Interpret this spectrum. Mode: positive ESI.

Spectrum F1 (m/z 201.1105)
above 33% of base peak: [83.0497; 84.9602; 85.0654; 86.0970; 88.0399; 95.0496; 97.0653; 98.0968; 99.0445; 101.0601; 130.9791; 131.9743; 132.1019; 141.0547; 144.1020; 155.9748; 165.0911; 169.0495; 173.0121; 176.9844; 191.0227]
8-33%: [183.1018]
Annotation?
Small ions: 144.1020 C7H14NO2+, 141.0547 C7H9O3+, 132.1019 C6H14NO2+, 101.0601 C5H9O2+, 99.0445 C5H7O2+, 98.0968 C6H12N+. No confident formula. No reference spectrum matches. Eluted at 33 s.

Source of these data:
Organism: Homo sapiens
MS platform: Q Exactive
Preparation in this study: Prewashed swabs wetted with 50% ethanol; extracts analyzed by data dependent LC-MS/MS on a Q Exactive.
Extract: 50% ethanol swab
Material: skin and surface swab
Data set: Wide MS Course Group 1 Person 1.1 through 1.4
